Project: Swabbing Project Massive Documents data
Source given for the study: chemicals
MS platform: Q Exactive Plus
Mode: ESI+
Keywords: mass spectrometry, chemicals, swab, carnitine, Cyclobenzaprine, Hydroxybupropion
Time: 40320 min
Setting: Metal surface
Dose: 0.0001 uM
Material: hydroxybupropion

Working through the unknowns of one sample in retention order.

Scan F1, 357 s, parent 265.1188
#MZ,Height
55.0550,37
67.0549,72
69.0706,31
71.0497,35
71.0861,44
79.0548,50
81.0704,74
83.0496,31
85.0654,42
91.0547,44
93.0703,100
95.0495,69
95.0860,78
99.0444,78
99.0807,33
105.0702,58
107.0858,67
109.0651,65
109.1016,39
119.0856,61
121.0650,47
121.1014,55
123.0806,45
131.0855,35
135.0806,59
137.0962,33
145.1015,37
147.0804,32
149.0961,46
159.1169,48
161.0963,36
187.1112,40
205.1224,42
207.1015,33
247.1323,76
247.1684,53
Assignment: Ion formula probably C13H17N2O4+. A better scan would help confirm this.
Ranked candidates for C13H16N2O4 [M+H]+: Phenylacetylglutamine, NC(=O)CCC(NC(=O)Cc1ccccc1)C(=O)O, p=0.18; something else, p=0.82
Annotated peaks: m/z 207.1015 C12H15O3+; m/z 161.0963 C11H13O+; m/z 159.1169 C12H15+; m/z 149.0961 C10H13O+; m/z 147.0804 C10H11O+; m/z 145.1015 C11H13+; m/z 137.0962 C9H13O+; m/z 135.0806 C9H11O+; m/z 131.0855 C10H11+; m/z 123.0806 C8H11O+; m/z 121.1014 C9H13+; m/z 121.0650 C8H9O+; m/z 119.0856 C9H11+; m/z 109.1016 C8H13+; m/z 109.0651 C7H9O+; m/z 107.0858 C8H11+; m/z 105.0702 C8H9+; m/z 99.0807 C6H11O+; m/z 99.0444 C5H7O2+; m/z 95.0860 C7H11+; m/z 95.0495 C6H7O+; m/z 93.0703 C7H9+; m/z 91.0547 C7H7+; m/z 85.0654 C5H9O+; m/z 83.0496 C5H7O+; m/z 81.0704 C6H9+; m/z 79.0548 C6H7+; m/z 71.0861 C5H11+; m/z 71.0497 C4H7O+; m/z 69.0706 C5H9+; m/z 67.0549 C5H7+; m/z 55.0550 C4H7+

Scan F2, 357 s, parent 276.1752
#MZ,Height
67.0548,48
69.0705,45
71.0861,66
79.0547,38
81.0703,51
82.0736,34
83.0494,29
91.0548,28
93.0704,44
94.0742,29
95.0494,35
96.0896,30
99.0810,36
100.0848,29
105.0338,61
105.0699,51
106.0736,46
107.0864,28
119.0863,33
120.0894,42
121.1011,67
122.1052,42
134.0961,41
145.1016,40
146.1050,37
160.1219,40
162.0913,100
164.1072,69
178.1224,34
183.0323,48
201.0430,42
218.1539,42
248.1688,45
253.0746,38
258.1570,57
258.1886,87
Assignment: Ion formula probably C20H22N+. A better scan would help confirm this.

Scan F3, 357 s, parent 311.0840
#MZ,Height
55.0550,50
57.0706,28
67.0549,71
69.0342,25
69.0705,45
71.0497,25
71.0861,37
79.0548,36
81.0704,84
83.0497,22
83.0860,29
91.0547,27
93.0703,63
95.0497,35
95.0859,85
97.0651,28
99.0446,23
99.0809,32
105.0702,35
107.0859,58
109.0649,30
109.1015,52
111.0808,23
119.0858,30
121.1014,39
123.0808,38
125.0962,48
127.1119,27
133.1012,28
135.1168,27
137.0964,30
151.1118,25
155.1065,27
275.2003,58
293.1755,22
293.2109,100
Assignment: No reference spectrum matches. No formula scored well. By mass alone: 119.0858 C9H11+, 109.1015 C8H13+, 107.0859 C8H11+, 105.0702 C8H9+, 95.0859 C7H11+, 93.0703 C7H9+, 91.0547 C7H7+, 83.0860 C6H11+, 83.0497 C5H7O+, 81.0704 C6H9+, 79.0548 C6H7+, 71.0861 C5H11+, 71.0497 C4H7O+, 69.0705 C5H9+, 69.0342 C4H5O+, 67.0549 C5H7+, 57.0706 C4H9+, 55.0550 C4H7+.
